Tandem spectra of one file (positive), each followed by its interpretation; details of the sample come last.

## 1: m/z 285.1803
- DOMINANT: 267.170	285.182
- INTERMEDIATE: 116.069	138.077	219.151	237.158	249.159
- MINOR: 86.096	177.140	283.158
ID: Precursor loses H2O to 267.170, 2 H2O to 249.159. Low-mass fragments fit 138.077 C5H8N5+, 86.096 C5H12N+. No formula scored well. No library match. Retention 2.7 min.

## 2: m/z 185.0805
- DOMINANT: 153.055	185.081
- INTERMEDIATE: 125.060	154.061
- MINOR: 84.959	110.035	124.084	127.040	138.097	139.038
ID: Tentatively 3,4,5-Trimethoxyphenol, COc1cc(O)cc(OC)c1OC or a related isomer (C9H12O4, [M+H]+). This scan alone may not settle the call. Confidence 0.52. Retention 2.7 min.
Chance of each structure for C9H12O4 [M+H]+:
  3,4,5-Trimethoxyphenol, COc1cc(O)cc(OC)c1OC, p=0.32
  2,4,5-trimethoxyphenol, COc1cc(OC)c(OC)cc1O, p=0.08
  2,3,5-trimethoxyphenol, COc1cc(O)c(OC)c(OC)c1, p=0.06
  none of these, p=0.54
Peak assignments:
  125.060 = C7H9O2+ (loss of C2H4O2)
  139.038 = C7H7O3+ (loss of C2H6O)
  153.055 = C8H9O3+ (loss of CH4O)
  154.061 = C8H10O3+•
  185.081 = C9H13O4+ precursor

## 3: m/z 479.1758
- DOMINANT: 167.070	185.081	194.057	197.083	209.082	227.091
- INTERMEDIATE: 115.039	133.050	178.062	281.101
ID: Likely Kelampayoside A, COc1cc(OC2OC(COC3OCC(O)(CO)C3O)C(O)C(O)C2O)cc(OC)c1OC or a close isomer (C20H30O13, [M+H]+). Likely class: Organooxygen compounds. Confidence 0.86. Retention 2.7 min.
Chance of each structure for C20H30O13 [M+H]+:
  Kelampayoside A, COc1cc(OC2OC(COC3OCC(O)(CO)C3O)C(O)C(O)C2O)cc(OC)c1OC, p=0.23
  COc1cc(OC2OC(COC3OCC(O)C(O)C3O)C(O)C(O)C2O)cc(OC)c1OC, p=0.03
  none of these, p=0.74
Peak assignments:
  115.039 = C5H7O3+
  167.070 = C9H11O3+
  178.062 = C10H10O3+•
  194.057 = C10H10O4+•
  227.091 = C11H15O5+
  281.101 = C14H17O6+

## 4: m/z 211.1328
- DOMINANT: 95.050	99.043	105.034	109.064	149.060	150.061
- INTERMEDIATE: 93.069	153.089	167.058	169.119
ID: Low-mass fragments fit 93.069 C7H9+. No formula scored well. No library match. Retention 2.8 min.

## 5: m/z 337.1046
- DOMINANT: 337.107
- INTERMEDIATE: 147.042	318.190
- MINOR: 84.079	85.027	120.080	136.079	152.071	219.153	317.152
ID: Low-mass fragments fit 152.071 C8H10NO2+, 120.080 C8H10N+. No formula scored well. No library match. Retention 2.7 min.

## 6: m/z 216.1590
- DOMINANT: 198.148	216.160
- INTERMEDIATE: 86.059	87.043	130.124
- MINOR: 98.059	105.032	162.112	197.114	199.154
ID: Likely formula C11H21NO3 ([M+H]+, ion C11H22NO3+). This scan alone may not settle the call. Confidence 0.89. Retention 2.8 min.
Peak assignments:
  86.059 = C4H8NO+
  87.043 = C4H7O2+
  98.059 = C5H8NO+
  105.032 = C7H5O+
  162.112 = C7H16NO3+ (loss of C4H6)
  198.148 = C11H20NO2+ (loss of H2O)
  216.160 = C11H22NO3+ precursor

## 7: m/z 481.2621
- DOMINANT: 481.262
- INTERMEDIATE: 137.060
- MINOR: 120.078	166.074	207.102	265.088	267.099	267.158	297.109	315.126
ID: Best ion formula, uncertain: C20H42NaO11+. Another ion of the same compound would help confirm this. Retention 2.8 min.

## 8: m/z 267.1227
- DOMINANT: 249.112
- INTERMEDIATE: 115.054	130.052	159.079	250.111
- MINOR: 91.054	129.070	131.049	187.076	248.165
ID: Best ion formula, uncertain: C14H19O5+. Confidence 0.83. Retention 2.8 min.
Peak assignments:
  91.054 = C7H7+
  115.054 = C9H7+
  129.070 = C10H9+
  131.049 = C9H7O+
  249.112 = C14H17O4+ (loss of H2O)

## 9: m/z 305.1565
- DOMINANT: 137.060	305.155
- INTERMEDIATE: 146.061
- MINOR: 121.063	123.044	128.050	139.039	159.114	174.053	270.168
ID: Low-mass fragments fit 137.060 C8H9O2+, 123.044 C7H7O2+. No formula scored well. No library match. Retention 2.7 min.

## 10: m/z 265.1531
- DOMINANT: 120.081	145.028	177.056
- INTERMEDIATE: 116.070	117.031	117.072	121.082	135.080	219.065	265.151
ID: Likely formula C14H20N2O3 ([M+H]+, ion C14H21N2O3+). This scan alone may not settle the call. Confidence 0.80. Retention 2.7 min.
Peak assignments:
  116.070 = C5H10NO2+
  120.081 = C8H10N+
  135.080 = C9H11O+
  145.028 = C9H5O2+
  265.151 = C14H21N2O3+ precursor

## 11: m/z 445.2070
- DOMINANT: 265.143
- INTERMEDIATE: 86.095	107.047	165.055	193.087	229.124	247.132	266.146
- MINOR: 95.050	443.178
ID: Precursor loses C6H12O6 to 265.143. No formula scored well. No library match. Retention 2.8 min.

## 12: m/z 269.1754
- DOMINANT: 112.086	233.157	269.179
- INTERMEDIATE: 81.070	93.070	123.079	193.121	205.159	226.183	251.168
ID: Precursor loses CH2O2 + H2O to 205.159. Low-mass fragments fit 93.070 C7H9+, 81.070 C6H9+. No formula scored well. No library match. Retention 2.8 min.

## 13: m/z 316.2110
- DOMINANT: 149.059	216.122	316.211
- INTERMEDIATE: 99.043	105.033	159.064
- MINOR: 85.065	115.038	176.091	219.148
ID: Tentatively COC(=O)CCC(=O)OCCN1C(C)(C)CC(O)CC1(C)C or a related isomer (C16H29NO5, [M+H]+). Confidence 0.52. Retention 2.7 min.
Chance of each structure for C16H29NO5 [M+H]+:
  COC(=O)CCC(=O)OCCN1C(C)(C)CC(O)CC1(C)C, p=0.41
  C=C(CC(=O)OC)OOCCN1C(C)(C)CC(O)CC1(C)C, p=0.07
  COC(=O)CCC(=O)OCCN1C(C)(C)CCC(O)C1(C)C, p=0.05
  none of these, p=0.47
Peak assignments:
  85.065 = C5H9O+
  99.043 = C5H7O2+
  105.033 = C7H5O+
  115.038 = C5H7O3+
  149.059 = C9H9O2+
  176.091 = C7H14NO4+
  216.122 = C10H18NO4+
  316.211 = C16H30NO5+ precursor

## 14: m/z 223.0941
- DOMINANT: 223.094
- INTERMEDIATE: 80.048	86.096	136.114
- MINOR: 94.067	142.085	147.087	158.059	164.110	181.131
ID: Low-mass fragments fit 86.096 C5H12N+. No formula scored well. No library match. Retention 2.7 min.

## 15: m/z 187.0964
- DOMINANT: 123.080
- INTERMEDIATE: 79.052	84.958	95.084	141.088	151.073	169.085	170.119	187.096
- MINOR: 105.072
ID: Likely formula C9H14O4 ([M+H]+, ion C9H15O4+). This scan alone may not settle the call. Confidence 0.84. Retention 2.8 min.
Peak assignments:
  95.084 = C7H11+ (loss of C2H4O4)
  123.080 = C8H11O+ (loss of CH2O2 + H2O)
  169.085 = C9H13O3+ (loss of H2O)
  187.096 = C9H15O4+ precursor

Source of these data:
Organism: Homo sapiens
Mass spectrometer: maXis
Study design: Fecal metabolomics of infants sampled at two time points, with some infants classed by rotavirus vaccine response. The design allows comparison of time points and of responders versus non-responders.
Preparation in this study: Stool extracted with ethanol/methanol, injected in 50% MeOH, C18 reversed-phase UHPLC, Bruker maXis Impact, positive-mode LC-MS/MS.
Sample metadata: material: stool; recent antibiotic use: <1 month; extract: ethanol extraction
Study: CMI - UVA Fecal Metabolomics 10.11.2018
MassIVE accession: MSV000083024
